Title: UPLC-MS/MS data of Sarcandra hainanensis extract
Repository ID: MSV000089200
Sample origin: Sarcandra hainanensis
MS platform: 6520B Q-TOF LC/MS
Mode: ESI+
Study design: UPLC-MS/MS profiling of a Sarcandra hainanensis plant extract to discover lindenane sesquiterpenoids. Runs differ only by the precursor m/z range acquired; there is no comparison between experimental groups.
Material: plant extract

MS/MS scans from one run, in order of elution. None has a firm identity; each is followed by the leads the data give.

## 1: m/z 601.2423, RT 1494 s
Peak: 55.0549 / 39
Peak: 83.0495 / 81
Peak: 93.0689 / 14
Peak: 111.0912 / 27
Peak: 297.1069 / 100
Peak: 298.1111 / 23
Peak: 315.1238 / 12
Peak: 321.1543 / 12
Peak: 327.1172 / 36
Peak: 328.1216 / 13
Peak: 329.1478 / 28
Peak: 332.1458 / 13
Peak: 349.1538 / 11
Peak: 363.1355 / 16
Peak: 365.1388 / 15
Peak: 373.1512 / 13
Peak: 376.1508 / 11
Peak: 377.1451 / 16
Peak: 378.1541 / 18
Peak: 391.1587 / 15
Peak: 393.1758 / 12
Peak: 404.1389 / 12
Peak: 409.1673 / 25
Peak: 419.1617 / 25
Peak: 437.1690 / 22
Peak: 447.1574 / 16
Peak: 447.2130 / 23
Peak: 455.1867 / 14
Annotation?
Mass differences fit C6H10O4 to 455.1867. Low-mass fragments fit 111.0912 C6H11N2+, 83.0495 C5H7O+, 55.0549 C4H7+.

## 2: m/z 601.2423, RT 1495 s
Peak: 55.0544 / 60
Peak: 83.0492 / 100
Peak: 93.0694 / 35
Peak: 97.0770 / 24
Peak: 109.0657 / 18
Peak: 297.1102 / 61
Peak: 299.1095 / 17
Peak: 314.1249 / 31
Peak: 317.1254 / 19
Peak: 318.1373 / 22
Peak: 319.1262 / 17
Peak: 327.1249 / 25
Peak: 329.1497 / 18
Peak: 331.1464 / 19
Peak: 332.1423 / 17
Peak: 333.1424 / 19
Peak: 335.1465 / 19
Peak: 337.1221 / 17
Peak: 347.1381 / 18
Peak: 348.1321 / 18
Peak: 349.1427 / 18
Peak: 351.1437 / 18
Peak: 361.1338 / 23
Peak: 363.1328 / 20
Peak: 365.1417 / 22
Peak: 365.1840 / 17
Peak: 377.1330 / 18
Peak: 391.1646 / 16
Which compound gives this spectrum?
Low-mass fragments fit 93.0694 C7H9+, 55.0544 C4H7+.

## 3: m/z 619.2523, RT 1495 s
Peak: 83.0488 / 75 [C5H7O+]
Peak: 93.0692 / 29 [C7H9+]
Peak: 105.0684 / 27 [C8H9+]
Peak: 343.1136 / 59 [C19H19O6+]
Peak: 344.1165 / 49 [C24H14N3+]
Peak: 345.1309 / 42
Peak: 347.1686 / 27 [C17H23N4O4+]
Peak: 360.1554 / 19
Peak: 361.1466 / 19 [C17H21N4O5+]
Peak: 363.1585 / 37
Peak: 373.1529 / 35 [C23H21N2O3+]
Peak: 375.1707 / 24
Peak: 377.1530 / 24 [C27H21O2+]
Peak: 386.1237 / 19 [C23H18N2O4+•]
Peak: 391.1647 / 72
Peak: 392.1675 / 22
Peak: 401.1487 / 41
Peak: 403.1689 / 19 [C29H23O2+]
Peak: 419.1600 / 91
Peak: 420.1625 / 32
Peak: 421.1748 / 19
Peak: 437.1712 / 42
Peak: 438.1722 / 25 [C31H22N2O+•]
Peak: 447.1557 / 70
Peak: 448.1604 / 26
Peak: 465.1668 / 100 [C30H25O5+ (C6H10N4O lost)]
Peak: 466.1701 / 30
Peak: 483.1773 / 36
Which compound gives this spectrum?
Best ion formula, uncertain: C36H35N4O6+.

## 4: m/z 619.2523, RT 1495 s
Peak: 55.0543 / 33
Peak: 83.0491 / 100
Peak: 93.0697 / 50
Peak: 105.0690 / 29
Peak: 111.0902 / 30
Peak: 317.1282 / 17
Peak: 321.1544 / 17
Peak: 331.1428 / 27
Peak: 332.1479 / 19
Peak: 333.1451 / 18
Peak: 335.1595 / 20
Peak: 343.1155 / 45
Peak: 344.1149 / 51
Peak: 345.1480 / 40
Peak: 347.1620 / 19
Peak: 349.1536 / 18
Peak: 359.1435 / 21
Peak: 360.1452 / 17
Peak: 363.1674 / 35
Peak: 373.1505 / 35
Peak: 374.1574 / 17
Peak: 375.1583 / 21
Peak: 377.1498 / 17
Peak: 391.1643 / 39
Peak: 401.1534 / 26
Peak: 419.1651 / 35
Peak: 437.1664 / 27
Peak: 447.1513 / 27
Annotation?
Low-mass fragments fit 105.0690 C8H9+, 93.0697 C7H9+, 55.0543 C4H7+.

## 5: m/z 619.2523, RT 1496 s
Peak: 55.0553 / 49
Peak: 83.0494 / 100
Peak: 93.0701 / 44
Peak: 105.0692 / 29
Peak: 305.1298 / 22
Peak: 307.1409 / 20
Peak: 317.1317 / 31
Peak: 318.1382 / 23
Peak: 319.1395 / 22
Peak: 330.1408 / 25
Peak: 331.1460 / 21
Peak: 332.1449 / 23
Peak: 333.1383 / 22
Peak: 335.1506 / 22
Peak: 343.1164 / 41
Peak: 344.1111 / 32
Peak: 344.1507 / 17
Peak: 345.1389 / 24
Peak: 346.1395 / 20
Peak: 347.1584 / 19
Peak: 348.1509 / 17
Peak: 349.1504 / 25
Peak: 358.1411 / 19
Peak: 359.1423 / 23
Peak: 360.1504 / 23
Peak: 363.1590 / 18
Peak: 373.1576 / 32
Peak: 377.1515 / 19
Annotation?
Low-mass fragments fit 105.0692 C8H9+, 93.0701 C7H9+, 83.0494 C5H7O+.

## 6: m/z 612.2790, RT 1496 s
Peak: 97.0757 / 4
Peak: 111.0907 / 7
Peak: 125.0589 / 4
Peak: 169.0982 / 4
Peak: 183.0804 / 28 [C13H11O+]
Peak: 184.0818 / 6
Peak: 197.0982 / 12
Peak: 201.0862 / 4
Peak: 213.0881 / 33
Peak: 214.0903 / 8
Peak: 215.1051 / 9 [C14H15O2+]
Peak: 223.0713 / 5
Peak: 225.0900 / 50
Peak: 226.0903 / 9 [C7H16NO7+]
Peak: 241.0842 / 9 [C15H13O3+]
Peak: 243.0988 / 100 [C15H15O3+]
Peak: 244.1030 / 13
Peak: 261.1091 / 10 [C15H17O4+]
Peak: 275.1249 / 25 [C16H19O4+]
Peak: 276.1282 / 4
Peak: 321.1297 / 39 [C17H21O6+]
Peak: 322.1320 / 7
Peak: 411.1854 / 4
Peak: 439.1869 / 8
Peak: 467.1806 / 15 [C30H27O5+ (C3H15NO5 lost)]
Peak: 468.1785 / 5
Peak: 485.1938 / 8 [C30H29O6+ (C3H13NO4 lost)]
Peak: 545.2138 / 5 [C32H33O8+ (CH9NO2 lost)]
Annotation?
Likely formula C33H38O10 ([M+NH4]+, ion C33H42NO10+).

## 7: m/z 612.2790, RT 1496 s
Peak: 97.0763 / 7
Peak: 111.0923 / 6
Peak: 125.0582 / 5 [C7H9O2+]
Peak: 137.0565 / 6
Peak: 141.0680 / 9 [C11H9+]
Peak: 155.0844 / 11 [C12H11+]
Peak: 157.1001 / 7 [C12H13+]
Peak: 161.0593 / 6 [C10H9O2+]
Peak: 169.0984 / 15
Peak: 171.0791 / 11 [C12H11O+]
Peak: 183.0786 / 56 [C13H11O+]
Peak: 184.0830 / 9
Peak: 185.0941 / 8 [C13H13O+]
Peak: 197.0954 / 31 [C14H13O+]
Peak: 199.0799 / 8 [C6H15O7+]
Peak: 201.0876 / 19
Peak: 213.0890 / 44 [C14H13O2+]
Peak: 214.0940 / 6
Peak: 215.1055 / 19 [C14H15O2+]
Peak: 225.0893 / 93
Peak: 226.0943 / 12
Peak: 227.0977 / 6
Peak: 241.0830 / 11 [C15H13O3+]
Peak: 243.0998 / 100 [C15H15O3+]
Peak: 244.1016 / 13
Peak: 261.1166 / 8
Peak: 275.1305 / 7
Peak: 321.1287 / 7
What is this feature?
Likely formula C33H38O10 ([M+NH4]+, ion C33H42NO10+). A better scan would help confirm this.

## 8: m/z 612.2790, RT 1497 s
Peak: 95.0481 / 13 [C6H7O+]
Peak: 107.0470 / 9
Peak: 111.0923 / 10
Peak: 141.0685 / 25 [C11H9+]
Peak: 153.0654 / 9
Peak: 155.0851 / 25 [C12H11+]
Peak: 157.0964 / 11
Peak: 161.0560 / 11
Peak: 167.0845 / 12 [C13H11+]
Peak: 169.0972 / 34
Peak: 171.0793 / 32 [C12H11O+]
Peak: 173.0549 / 15
Peak: 183.0791 / 82 [C13H11O+]
Peak: 184.0827 / 16
Peak: 185.0944 / 19 [C13H13O+]
Peak: 187.1063 / 14
Peak: 197.0934 / 65
Peak: 198.0957 / 11
Peak: 199.0760 / 11
Peak: 201.0877 / 16
Peak: 213.0907 / 47 [C14H13O2+]
Peak: 215.1061 / 28 [C14H15O2+]
Peak: 225.0891 / 100
Peak: 226.0937 / 18
Peak: 241.0858 / 12 [C15H13O3+]
Peak: 243.0997 / 54 [C15H15O3+]
Peak: 244.1039 / 11
Peak: 261.1054 / 10
What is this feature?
Likely formula C33H38O10 ([M+NH4]+, ion C33H42NO10+). A better scan would help confirm this.

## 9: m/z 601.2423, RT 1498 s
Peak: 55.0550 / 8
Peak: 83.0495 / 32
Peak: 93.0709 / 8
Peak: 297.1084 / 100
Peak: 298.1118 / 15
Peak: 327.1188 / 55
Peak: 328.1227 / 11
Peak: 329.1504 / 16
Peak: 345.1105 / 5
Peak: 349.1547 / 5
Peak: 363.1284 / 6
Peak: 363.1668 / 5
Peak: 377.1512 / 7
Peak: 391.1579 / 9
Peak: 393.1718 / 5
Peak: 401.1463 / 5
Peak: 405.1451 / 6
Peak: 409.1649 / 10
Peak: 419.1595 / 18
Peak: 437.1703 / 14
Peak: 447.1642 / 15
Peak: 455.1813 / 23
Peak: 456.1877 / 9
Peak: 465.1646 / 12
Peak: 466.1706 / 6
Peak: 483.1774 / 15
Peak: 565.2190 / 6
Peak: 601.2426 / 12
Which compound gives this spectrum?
Low-mass fragments fit 83.0495 C5H7O+, 55.0550 C4H7+.

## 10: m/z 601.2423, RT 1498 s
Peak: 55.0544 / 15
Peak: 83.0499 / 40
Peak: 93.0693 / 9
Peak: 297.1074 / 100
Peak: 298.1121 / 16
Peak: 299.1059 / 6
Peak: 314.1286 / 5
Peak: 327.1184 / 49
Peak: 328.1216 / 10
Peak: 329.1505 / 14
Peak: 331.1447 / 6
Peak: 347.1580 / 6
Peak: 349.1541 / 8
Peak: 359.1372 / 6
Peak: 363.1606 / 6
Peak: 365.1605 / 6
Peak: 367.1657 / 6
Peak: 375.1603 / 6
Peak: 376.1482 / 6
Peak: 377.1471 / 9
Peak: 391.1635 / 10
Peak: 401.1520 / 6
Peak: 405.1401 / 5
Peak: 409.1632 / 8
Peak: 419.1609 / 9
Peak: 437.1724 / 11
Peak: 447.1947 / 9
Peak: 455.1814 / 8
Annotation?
Low-mass fragments fit 93.0693 C7H9+, 83.0499 C5H7O+, 55.0544 C4H7+.

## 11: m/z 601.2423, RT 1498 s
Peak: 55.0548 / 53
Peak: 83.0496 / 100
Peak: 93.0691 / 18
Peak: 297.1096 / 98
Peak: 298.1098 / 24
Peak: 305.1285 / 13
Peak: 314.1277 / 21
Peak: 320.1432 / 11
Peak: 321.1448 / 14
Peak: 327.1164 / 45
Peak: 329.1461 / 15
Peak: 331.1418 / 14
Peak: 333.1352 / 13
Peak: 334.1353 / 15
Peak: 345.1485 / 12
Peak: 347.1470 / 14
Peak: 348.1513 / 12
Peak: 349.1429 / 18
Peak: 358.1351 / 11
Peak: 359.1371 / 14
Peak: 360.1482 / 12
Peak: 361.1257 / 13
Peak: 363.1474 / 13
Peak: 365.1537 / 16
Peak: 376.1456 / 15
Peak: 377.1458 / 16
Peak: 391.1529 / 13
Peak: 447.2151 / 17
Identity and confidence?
Low-mass fragments fit 93.0691 C7H9+, 83.0496 C5H7O+, 55.0548 C4H7+.

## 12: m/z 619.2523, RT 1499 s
Peak: 83.0496 / 77 [C5H7O+]
Peak: 93.0699 / 21 [C7H9+]
Peak: 343.1128 / 61 [C26H15O+]
Peak: 344.1183 / 63 [C24H14N3+]
Peak: 345.1122 / 36
Peak: 345.1516 / 24 [C17H21N4O4+]
Peak: 347.1711 / 39
Peak: 349.1583 / 20 [C26H21O+]
Peak: 360.1509 / 24 [C18H22N3O5+]
Peak: 363.1639 / 32 [C17H23N4O5+]
Peak: 373.1545 / 36
Peak: 375.1669 / 32
Peak: 377.1488 / 32
Peak: 391.1666 / 67 [C28H23O2+]
Peak: 393.1754 / 28 [C18H25N4O6+]
Peak: 401.1514 / 41 [C29H21O2+]
Peak: 403.1698 / 18 [C29H23O2+]
Peak: 405.1460 / 19 [C28H21O3+]
Peak: 409.1760 / 19
Peak: 419.1610 / 91
Peak: 420.1678 / 28 [C27H22N3O2+ (C9H13NO4 lost)]
Peak: 437.1736 / 66
Peak: 438.1726 / 21 [C31H22N2O+•]
Peak: 447.1545 / 100
Peak: 448.1559 / 28
Peak: 465.1675 / 93 [C30H25O5+ (C6H10N4O lost)]
Peak: 466.1713 / 30
Peak: 483.1755 / 43
Which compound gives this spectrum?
Best ion formula, uncertain: C36H35N4O6+.

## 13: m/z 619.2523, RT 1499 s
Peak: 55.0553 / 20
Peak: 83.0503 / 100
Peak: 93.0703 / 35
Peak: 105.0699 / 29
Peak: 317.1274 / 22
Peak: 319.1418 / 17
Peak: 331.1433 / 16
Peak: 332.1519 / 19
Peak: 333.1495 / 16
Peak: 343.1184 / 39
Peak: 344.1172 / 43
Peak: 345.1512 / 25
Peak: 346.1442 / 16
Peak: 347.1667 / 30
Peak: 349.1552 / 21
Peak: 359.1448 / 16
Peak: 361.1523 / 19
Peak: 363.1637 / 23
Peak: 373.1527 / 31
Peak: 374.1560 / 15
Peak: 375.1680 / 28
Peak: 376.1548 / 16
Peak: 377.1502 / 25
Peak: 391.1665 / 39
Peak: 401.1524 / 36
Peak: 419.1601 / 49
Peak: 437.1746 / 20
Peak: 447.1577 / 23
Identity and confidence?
Low-mass fragments fit 105.0699 C8H9+, 93.0703 C7H9+.

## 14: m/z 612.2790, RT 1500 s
Peak: 111.0907 / 7
Peak: 141.0685 / 16 [C11H9+]
Peak: 153.0674 / 6
Peak: 155.0852 / 9 [C12H11+]
Peak: 157.0999 / 6 [C12H13+]
Peak: 167.0804 / 6
Peak: 169.0990 / 14
Peak: 171.0824 / 15
Peak: 183.0786 / 59 [C13H11O+]
Peak: 184.0812 / 7
Peak: 185.0942 / 9 [C13H13O+]
Peak: 197.0944 / 34 [C14H13O+]
Peak: 199.0726 / 10
Peak: 199.0999 / 6
Peak: 201.0901 / 15 [C13H13O2+]
Peak: 213.0899 / 58 [C14H13O2+]
Peak: 214.0934 / 11
Peak: 215.1048 / 25 [C14H15O2+]
Peak: 223.0757 / 5 [C15H11O2+]
Peak: 225.0898 / 94
Peak: 226.0905 / 16
Peak: 227.1047 / 7 [C15H15O2+]
Peak: 241.0874 / 12 [C18H11N+•]
Peak: 243.1004 / 100 [C15H15O3+]
Peak: 244.1037 / 17
Peak: 261.1085 / 9
Peak: 275.1275 / 5 [C16H19O4+]
Peak: 467.1863 / 5
Identity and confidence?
Likely formula C33H38O10 ([M+NH4]+, ion C33H42NO10+). A better scan would help confirm this.

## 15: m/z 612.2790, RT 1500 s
Peak: 95.0495 / 8 [C6H7O+]
Peak: 111.0915 / 8
Peak: 137.0587 / 10 [C8H9O2+]
Peak: 141.0683 / 18 [C11H9+]
Peak: 143.0873 / 8
Peak: 153.0702 / 9 [C12H9+]
Peak: 155.0824 / 24
Peak: 157.0973 / 10
Peak: 167.0833 / 11
Peak: 169.0993 / 19 [C13H13+]
Peak: 171.0788 / 33 [C12H11O+]
Peak: 173.0560 / 12
Peak: 179.0861 / 7
Peak: 183.0786 / 81 [C13H11O+]
Peak: 184.0805 / 13
Peak: 185.0947 / 18 [C13H13O+]
Peak: 187.1026 / 7
Peak: 197.0943 / 61 [C14H13O+]
Peak: 198.0997 / 11
Peak: 199.0729 / 10 [C13H11O2+]
Peak: 201.0916 / 18 [C13H13O2+]
Peak: 213.0888 / 50 [C14H13O2+]
Peak: 215.1045 / 24 [C14H15O2+]
Peak: 225.0883 / 100
Peak: 226.0921 / 14
Peak: 241.0834 / 12 [C15H13O3+]
Peak: 243.1003 / 62 [C15H15O3+]
Peak: 244.1037 / 8
Which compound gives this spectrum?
Likely formula C33H38O10 ([M+NH4]+, ion C33H42NO10+). A better scan would help confirm this.

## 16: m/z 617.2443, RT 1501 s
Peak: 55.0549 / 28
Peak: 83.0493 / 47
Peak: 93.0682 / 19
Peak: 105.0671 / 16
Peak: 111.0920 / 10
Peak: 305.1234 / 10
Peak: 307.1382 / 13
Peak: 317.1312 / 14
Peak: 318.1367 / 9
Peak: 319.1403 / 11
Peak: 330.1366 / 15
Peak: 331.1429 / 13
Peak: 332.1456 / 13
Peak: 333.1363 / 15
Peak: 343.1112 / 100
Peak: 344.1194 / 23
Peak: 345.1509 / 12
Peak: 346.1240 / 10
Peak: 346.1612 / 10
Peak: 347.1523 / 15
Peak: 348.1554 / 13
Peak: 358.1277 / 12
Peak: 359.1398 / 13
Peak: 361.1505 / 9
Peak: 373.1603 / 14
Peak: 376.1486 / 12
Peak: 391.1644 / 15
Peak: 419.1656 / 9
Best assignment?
Low-mass fragments fit 111.0920 C6H11N2+, 55.0549 C4H7+.

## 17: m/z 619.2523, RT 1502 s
Peak: 83.0491 / 88 [C5H7O+]
Peak: 93.0696 / 25 [C7H9+]
Peak: 105.0692 / 21 [C8H9+]
Peak: 343.1130 / 57 [C17H17N3O5+•]
Peak: 344.1136 / 48
Peak: 345.1201 / 43
Peak: 349.1550 / 25
Peak: 361.1385 / 21 [C18H21N2O6+]
Peak: 363.1519 / 29 [C18H23N2O6+]
Peak: 373.1521 / 35 [C23H21N2O3+]
Peak: 375.1688 / 26 [C23H23N2O3+]
Peak: 377.1560 / 37
Peak: 391.1677 / 66 [C28H23O2+]
Peak: 392.1716 / 25
Peak: 393.1740 / 27 [C18H25N4O6+]
Peak: 401.1510 / 48 [C29H21O2+]
Peak: 409.1741 / 27 [C23H25N2O5+]
Peak: 419.1624 / 99 [C29H23O3+]
Peak: 420.1691 / 25 [C27H22N3O2+ (C9H13NO4 lost)]
Peak: 435.1572 / 22 [C29H23O4+ (C7H12N4O2 lost)]
Peak: 437.1733 / 71
Peak: 447.1547 / 100
Peak: 448.1600 / 30
Peak: 455.1839 / 22
Peak: 465.1648 / 97 [C30H25O5+ (C6H10N4O lost)]
Peak: 466.1715 / 30 [C28H24N3O4+ (C8H11NO2 lost)]
Peak: 483.1776 / 50
Peak: 619.2449 / 28 [precursor]
What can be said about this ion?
Best ion formula, uncertain: C36H35N4O6+.

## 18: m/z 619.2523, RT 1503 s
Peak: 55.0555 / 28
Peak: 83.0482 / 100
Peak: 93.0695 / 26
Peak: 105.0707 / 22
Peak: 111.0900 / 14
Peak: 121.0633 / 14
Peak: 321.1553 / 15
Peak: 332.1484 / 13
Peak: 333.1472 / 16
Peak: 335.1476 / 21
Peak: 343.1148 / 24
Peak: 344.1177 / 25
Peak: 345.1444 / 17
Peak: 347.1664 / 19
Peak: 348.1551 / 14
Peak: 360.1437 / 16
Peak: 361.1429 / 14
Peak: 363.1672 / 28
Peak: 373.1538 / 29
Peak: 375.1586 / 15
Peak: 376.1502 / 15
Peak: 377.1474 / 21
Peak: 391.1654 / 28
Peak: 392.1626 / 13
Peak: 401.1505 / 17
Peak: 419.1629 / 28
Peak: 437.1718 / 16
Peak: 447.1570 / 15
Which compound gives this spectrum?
Low-mass fragments fit 93.0695 C7H9+.

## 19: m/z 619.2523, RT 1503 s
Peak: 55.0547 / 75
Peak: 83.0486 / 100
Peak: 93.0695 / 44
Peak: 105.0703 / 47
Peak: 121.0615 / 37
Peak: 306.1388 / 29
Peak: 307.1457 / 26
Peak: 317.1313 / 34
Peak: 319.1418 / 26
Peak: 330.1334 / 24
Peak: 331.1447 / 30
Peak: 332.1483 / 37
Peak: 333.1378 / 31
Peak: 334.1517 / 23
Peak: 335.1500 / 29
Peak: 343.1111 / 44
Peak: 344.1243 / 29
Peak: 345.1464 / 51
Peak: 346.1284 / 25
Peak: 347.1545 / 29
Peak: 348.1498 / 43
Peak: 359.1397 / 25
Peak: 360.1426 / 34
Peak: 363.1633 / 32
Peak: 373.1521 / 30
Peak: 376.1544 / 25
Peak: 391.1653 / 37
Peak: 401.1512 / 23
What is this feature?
Low-mass fragments fit 105.0703 C8H9+, 93.0695 C7H9+, 55.0547 C4H7+.
